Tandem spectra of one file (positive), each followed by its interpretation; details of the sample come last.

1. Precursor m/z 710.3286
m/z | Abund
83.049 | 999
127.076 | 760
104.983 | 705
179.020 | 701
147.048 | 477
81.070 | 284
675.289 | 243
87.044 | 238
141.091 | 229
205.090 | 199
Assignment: By mass alone: 141.091 C8H13O2+, 127.076 C7H11O2+, 87.044 C4H7O2+, 83.049 C5H7O+, 81.070 C6H9+. No formula scored well. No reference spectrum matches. RT = 454 s

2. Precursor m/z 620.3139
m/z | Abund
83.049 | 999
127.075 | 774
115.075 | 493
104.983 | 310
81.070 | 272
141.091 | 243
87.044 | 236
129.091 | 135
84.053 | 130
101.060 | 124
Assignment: Formula candidates: C25H50NO16+ (score 0.63, explains 82%); C38H42N3O5+ (score 0.20, explains 82%). If right, neutral C25H46O16, [M+NH4]+. Assuming C25H50NO16+: assigned ions: 141.091 C8H13O2+, 129.091 C7H13O2+, 127.075 C7H11O2+, 115.075 C6H11O2+, 104.983 C2HO5+, 101.060 C5H9O2+, 87.044 C4H7O2+, 83.049 C5H7O+, 81.070 C6H9+. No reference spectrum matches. RT = 440 s

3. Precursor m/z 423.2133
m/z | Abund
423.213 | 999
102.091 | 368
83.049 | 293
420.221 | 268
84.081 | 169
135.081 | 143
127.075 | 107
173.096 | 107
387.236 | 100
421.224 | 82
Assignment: C23H33ClNO4+; most likely C23H32ClNO4 as [M+H]+. No structure assigned. Class: Benzene and substituted derivatives. The selected precursor is its M+1 isotope peak. RT = 445 s

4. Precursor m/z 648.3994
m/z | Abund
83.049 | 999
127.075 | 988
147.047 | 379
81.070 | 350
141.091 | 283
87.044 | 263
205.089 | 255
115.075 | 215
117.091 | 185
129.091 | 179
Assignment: By mass alone: 141.091 C8H13O2+, 129.091 C7H13O2+, 127.075 C7H11O2+, 117.091 C6H13O2+, 115.075 C6H11O2+, 87.044 C4H7O2+, 83.049 C5H7O+, 81.070 C6H9+. Formula candidates: C29H62NO12S+ (score 0.11, explains 100%). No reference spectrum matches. RT = 436 s

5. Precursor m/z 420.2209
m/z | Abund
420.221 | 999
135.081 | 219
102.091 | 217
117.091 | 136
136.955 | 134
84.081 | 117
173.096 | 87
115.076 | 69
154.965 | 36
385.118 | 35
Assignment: C23H34NO4S+; most likely C23H33NO4S as [M+H]+. No structure assigned. A better scan would help confirm this. RT = 443 s.
Peaks:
m/z 84.081 C5H10N+
m/z 102.091 C5H12NO+
m/z 115.076 C6H11O2+
m/z 117.091 C6H13O2+
m/z 135.081 C9H11O+
m/z 173.096 C12H13O+
m/z 420.221 C23H34NO4S+ precursor

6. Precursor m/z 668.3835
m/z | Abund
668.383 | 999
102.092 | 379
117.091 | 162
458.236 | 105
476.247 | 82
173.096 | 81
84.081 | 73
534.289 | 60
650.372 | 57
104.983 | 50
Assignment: Losses from the precursor: H2O to 650.372. By mass alone: 117.091 C6H13O2+, 102.092 C5H12NO+, 84.081 C5H10N+. No formula scored well. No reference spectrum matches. RT = 445 s

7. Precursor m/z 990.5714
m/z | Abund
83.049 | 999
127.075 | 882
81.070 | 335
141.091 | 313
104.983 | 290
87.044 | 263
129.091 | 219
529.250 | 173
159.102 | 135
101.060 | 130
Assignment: By mass alone: 159.102 C8H15O3+, 141.091 C8H13O2+, 129.091 C7H13O2+, 127.075 C7H11O2+, 101.060 C5H9O2+, 87.044 C4H7O2+, 83.049 C5H7O+, 81.070 C6H9+. No formula scored well. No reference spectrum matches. RT = 457 s

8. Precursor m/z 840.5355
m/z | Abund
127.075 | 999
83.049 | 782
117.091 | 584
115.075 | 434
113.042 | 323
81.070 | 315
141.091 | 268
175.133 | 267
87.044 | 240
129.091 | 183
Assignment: By mass alone: 141.091 C8H13O2+, 129.091 C7H13O2+, 127.075 C7H11O2+, 117.091 C6H13O2+, 115.075 C6H11O2+, 87.044 C4H7O2+, 83.049 C5H7O+, 81.070 C6H9+. No formula scored well. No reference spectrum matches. RT = 449 s

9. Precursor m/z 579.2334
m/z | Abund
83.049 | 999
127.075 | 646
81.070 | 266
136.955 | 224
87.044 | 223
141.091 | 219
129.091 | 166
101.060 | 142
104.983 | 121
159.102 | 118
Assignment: By mass alone: 159.102 C8H15O3+, 141.091 C8H13O2+, 129.091 C7H13O2+, 127.075 C7H11O2+, 101.060 C5H9O2+, 87.044 C4H7O2+, 83.049 C5H7O+, 81.070 C6H9+. Formula candidates: C22H45O13P2+ (score 0.16, explains 93%). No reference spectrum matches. RT = 439 s

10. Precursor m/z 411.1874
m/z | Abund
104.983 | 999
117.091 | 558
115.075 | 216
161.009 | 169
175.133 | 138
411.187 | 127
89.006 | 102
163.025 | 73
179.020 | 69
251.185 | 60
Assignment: By mass alone: 117.091 C6H13O2+, 115.075 C6H11O2+. Formula candidates: C18H35O6S2+ (score 0.10, explains 100%). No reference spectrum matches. RT = 436 s

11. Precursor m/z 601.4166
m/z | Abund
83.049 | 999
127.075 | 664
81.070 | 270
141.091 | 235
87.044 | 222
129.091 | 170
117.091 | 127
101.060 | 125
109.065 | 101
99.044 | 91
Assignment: Tentative composition C29H61O12+. RT = 435 s.
Peaks:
m/z 81.070 C6H9+
m/z 83.049 C5H7O+
m/z 87.044 C4H7O2+
m/z 99.044 C5H7O2+
m/z 101.060 C5H9O2+
m/z 109.065 C7H9O+
m/z 117.091 C6H13O2+
m/z 127.075 C7H11O2+
m/z 129.091 C7H13O2+
m/z 141.091 C8H13O2+

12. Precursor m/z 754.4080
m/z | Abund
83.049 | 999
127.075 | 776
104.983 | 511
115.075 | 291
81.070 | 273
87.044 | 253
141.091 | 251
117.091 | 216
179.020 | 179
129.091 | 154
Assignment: Formula candidates: C45H60N3O3S2+ (score 0.73, explains 97%). If right, neutral C45H59N3O3S2, [M+H]+. Assuming C45H60N3O3S2+: fragments: 179.020 C6H11O2S2+, 141.091 C8H13O2+, 129.091 C7H13O2+, 127.075 C7H11O2+, 117.091 C6H13O2+, 115.075 C6H11O2+, 104.983 C3H5S2+, 87.044 C4H7O2+, 83.049 C5H7O+, 81.070 C6H9+. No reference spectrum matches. RT = 435 s

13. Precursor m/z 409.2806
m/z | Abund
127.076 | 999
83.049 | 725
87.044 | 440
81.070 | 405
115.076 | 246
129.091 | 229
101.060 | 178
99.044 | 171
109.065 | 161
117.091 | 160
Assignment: C20H41O8+; most likely C20H40O8 as [M+H]+. No structure assigned. Class: Organooxygen compounds. RT = 453 s.
Peaks:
m/z 81.070 C6H9+
m/z 83.049 C5H7O+
m/z 87.044 C4H7O2+
m/z 99.044 C5H7O2+
m/z 101.060 C5H9O2+
m/z 109.065 C7H9O+
m/z 115.076 C6H11O2+
m/z 117.091 C6H13O2+
m/z 127.076 C7H11O2+
m/z 129.091 C7H13O2+

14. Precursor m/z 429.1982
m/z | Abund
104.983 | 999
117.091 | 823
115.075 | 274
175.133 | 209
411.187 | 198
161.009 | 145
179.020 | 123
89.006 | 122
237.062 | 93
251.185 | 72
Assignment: Tentative composition C18H37O7S2+. This ion alone may not settle the call. RT = 439 s.
Peaks:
m/z 89.006 C3H5OS+
m/z 115.075 C6H11O2+
m/z 117.091 C6H13O2+
m/z 175.133 C9H19O3+
m/z 237.062 C9H17O3S2+
m/z 251.185 C12H27O5+
m/z 411.187 C18H35O6S2+ (H2O lost)

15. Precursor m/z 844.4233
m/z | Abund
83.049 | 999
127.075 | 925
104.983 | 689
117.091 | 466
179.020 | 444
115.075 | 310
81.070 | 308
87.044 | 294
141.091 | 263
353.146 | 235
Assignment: By mass alone: 141.091 C8H13O2+, 127.075 C7H11O2+, 117.091 C6H13O2+, 115.075 C6H11O2+, 87.044 C4H7O2+, 83.049 C5H7O+, 81.070 C6H9+. No formula scored well. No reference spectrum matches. RT = 451 s

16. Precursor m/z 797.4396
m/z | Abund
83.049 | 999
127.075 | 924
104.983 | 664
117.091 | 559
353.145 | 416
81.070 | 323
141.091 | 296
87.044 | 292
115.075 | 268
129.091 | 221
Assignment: By mass alone: 141.091 C8H13O2+, 129.091 C7H13O2+, 127.075 C7H11O2+, 117.091 C6H13O2+, 115.075 C6H11O2+, 87.044 C4H7O2+, 83.049 C5H7O+, 81.070 C6H9+. No formula scored well. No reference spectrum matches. RT = 455 s

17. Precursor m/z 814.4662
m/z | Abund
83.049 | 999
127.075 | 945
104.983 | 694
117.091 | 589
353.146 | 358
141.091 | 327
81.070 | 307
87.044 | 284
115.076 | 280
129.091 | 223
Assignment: By mass alone: 141.091 C8H13O2+, 129.091 C7H13O2+, 127.075 C7H11O2+, 117.091 C6H13O2+, 115.076 C6H11O2+, 87.044 C4H7O2+, 83.049 C5H7O+, 81.070 C6H9+. No formula scored well. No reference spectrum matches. RT = 451 s

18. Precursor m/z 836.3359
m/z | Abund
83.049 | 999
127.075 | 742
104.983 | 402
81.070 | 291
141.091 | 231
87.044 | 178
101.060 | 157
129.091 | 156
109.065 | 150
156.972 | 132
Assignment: By mass alone: 141.091 C8H13O2+, 129.091 C7H13O2+, 127.075 C7H11O2+, 109.065 C7H9O+, 101.060 C5H9O2+, 87.044 C4H7O2+, 83.049 C5H7O+, 81.070 C6H9+. No formula scored well. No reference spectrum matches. RT = 440 s

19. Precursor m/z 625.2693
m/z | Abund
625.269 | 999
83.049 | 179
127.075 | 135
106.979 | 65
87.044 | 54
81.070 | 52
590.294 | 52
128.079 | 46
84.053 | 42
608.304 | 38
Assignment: By mass alone: 127.075 C7H11O2+, 87.044 C4H7O2+, 83.049 C5H7O+, 81.070 C6H9+. No formula scored well. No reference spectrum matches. RT = 448 s

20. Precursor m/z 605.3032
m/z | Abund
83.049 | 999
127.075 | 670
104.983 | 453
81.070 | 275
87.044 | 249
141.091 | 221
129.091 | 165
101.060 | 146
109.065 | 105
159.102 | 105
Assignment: By mass alone: 159.102 C8H15O3+, 141.091 C8H13O2+, 129.091 C7H13O2+, 127.075 C7H11O2+, 109.065 C7H9O+, 101.060 C5H9O2+, 87.044 C4H7O2+, 83.049 C5H7O+, 81.070 C6H9+. Formula candidates: C26H53O11S2+ (score 0.10, explains 100%). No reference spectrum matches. RT = 438 s

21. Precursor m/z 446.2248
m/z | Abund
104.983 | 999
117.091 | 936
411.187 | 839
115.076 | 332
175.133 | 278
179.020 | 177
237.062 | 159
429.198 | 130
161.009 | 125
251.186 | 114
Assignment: Tentative composition C18H40NO7S2+. RT = 434 s.
Peaks:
m/z 115.076 C6H11O2+
m/z 117.091 C6H13O2+
m/z 161.009 C6H9OS2+
m/z 175.133 C9H19O3+
m/z 237.062 C9H17O3S2+
m/z 251.186 C12H27O5+
m/z 411.187 C18H35O6S2+ (H2O + NH3 lost)
m/z 429.198 C18H37O7S2+ (NH3 lost)

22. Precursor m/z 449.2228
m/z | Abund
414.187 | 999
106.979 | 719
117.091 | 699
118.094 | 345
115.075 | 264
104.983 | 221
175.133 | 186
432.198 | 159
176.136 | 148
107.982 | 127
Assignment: By mass alone: 117.091 C6H13O2+, 115.075 C6H11O2+. No formula scored well. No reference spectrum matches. RT = 438 s

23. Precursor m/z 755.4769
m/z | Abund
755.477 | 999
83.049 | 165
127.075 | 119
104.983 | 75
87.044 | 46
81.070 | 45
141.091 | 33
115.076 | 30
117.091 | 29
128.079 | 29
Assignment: By mass alone: 141.091 C8H13O2+, 127.075 C7H11O2+, 117.091 C6H13O2+, 115.076 C6H11O2+, 87.044 C4H7O2+, 83.049 C5H7O+, 81.070 C6H9+. No formula scored well. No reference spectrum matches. RT = 449 s

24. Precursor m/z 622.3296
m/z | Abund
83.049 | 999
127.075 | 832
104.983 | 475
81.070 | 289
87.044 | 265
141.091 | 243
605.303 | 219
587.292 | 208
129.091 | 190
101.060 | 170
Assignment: Losses from the precursor: NH3 to 605.303, H2O + NH3 to 587.292. By mass alone: 141.091 C8H13O2+, 129.091 C7H13O2+, 127.075 C7H11O2+, 101.060 C5H9O2+, 87.044 C4H7O2+, 83.049 C5H7O+, 81.070 C6H9+. No formula scored well. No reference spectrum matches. RT = 442 s

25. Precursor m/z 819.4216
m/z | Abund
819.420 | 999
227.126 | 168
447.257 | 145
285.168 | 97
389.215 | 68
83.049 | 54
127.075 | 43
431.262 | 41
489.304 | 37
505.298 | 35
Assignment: By mass alone: 127.075 C7H11O2+, 83.049 C5H7O+. No formula scored well. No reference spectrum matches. RT = 455 s

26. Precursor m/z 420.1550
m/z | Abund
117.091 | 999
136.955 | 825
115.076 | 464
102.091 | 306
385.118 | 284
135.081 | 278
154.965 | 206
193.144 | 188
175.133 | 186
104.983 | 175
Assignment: Tentative composition C15H34NO6S3+. RT = 447 s.
Peaks:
m/z 115.076 C6H11O2+
m/z 117.091 C6H13O2+
m/z 135.081 C9H11O+
m/z 136.955 C2HO5S+
m/z 154.965 C2H3O6S+
m/z 175.133 C9H19O3+
m/z 193.144 C9H21O4+
m/z 385.118 C15H29O5S3+ (H2O + NH3 lost)

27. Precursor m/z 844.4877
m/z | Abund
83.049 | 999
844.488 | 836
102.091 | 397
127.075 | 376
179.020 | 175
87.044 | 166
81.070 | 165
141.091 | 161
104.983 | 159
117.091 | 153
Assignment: By mass alone: 141.091 C8H13O2+, 127.075 C7H11O2+, 117.091 C6H13O2+, 102.091 C5H12NO+, 87.044 C4H7O2+, 83.049 C5H7O+, 81.070 C6H9+. No formula scored well. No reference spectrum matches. RT = 443 s

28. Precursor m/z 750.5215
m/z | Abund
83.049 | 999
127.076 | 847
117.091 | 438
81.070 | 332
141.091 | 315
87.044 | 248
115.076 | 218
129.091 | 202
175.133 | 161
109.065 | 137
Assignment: Formula candidates: C48H68N3O4+ (score 0.56, explains 97%). Assuming C48H68N3O4+: fragment formulas: 175.133 C9H19O3+, 141.091 C8H13O2+, 129.091 C7H13O2+, 127.076 C7H11O2+, 117.091 C6H13O2+, 115.076 C6H11O2+, 109.065 C7H9O+, 87.044 C4H7O2+, 83.049 C5H7O+, 81.070 C6H9+. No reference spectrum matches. RT = 439 s

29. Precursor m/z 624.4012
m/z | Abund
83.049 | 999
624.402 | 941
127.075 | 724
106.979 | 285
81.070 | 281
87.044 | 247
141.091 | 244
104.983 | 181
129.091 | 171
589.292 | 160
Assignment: By mass alone: 141.091 C8H13O2+, 129.091 C7H13O2+, 127.075 C7H11O2+, 87.044 C4H7O2+, 83.049 C5H7O+, 81.070 C6H9+. Formula candidates: C36H54N3O6+ (score 0.13, explains 70%). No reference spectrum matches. RT = 435 s

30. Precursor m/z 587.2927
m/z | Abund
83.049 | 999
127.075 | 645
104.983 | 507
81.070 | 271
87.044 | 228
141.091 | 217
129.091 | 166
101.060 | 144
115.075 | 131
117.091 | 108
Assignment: By mass alone: 141.091 C8H13O2+, 129.091 C7H13O2+, 127.075 C7H11O2+, 117.091 C6H13O2+, 115.075 C6H11O2+, 101.060 C5H9O2+, 87.044 C4H7O2+, 83.049 C5H7O+, 81.070 C6H9+. No formula scored well. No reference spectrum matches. RT = 436 s

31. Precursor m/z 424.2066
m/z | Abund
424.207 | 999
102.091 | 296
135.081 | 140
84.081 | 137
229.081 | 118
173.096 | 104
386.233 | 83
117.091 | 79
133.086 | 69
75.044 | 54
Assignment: C23H33ClNO4+; most likely C23H32ClNO4 as [M+H]+. No structure assigned. The selected precursor is its M+2 isotope peak. RT = 446 s

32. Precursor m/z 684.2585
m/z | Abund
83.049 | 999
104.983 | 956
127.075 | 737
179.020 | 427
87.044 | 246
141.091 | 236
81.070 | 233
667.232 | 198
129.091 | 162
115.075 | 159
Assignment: Losses from the precursor: NH3 to 667.232. By mass alone: 141.091 C8H13O2+, 129.091 C7H13O2+, 127.075 C7H11O2+, 115.075 C6H11O2+, 87.044 C4H7O2+, 83.049 C5H7O+, 81.070 C6H9+. No formula scored well. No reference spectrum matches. RT = 456 s

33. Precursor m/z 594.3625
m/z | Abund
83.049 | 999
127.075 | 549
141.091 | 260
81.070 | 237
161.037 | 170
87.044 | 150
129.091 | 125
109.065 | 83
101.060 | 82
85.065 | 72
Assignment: By mass alone: 141.091 C8H13O2+, 129.091 C7H13O2+, 127.075 C7H11O2+, 109.065 C7H9O+, 101.060 C5H9O2+, 87.044 C4H7O2+, 85.065 C5H9O+, 83.049 C5H7O+, 81.070 C6H9+. Formula candidates: C30H53NNaO9+ (score 0.18, explains 96%). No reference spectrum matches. RT = 440 s

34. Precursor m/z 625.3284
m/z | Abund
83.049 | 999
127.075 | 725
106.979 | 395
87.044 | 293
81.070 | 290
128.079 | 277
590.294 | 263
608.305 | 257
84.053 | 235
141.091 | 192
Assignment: By mass alone: 141.091 C8H13O2+, 127.075 C7H11O2+, 87.044 C4H7O2+, 83.049 C5H7O+, 81.070 C6H9+. No formula scored well. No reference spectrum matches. RT = 445 s

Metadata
Source given for the study: environmental samples
Acquired on: Q Exactive
Preparation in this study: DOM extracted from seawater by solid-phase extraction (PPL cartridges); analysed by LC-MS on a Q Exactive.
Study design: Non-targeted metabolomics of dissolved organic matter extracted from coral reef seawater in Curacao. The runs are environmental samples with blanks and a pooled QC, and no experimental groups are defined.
Run details: method: Q Exactive LC-MS; setting: coral reef; material: coral reef seawater dissolved organic matter; extract: solid-phase extraction (PPL)
Data set: DOM - Curacao Coral Reef
Tags: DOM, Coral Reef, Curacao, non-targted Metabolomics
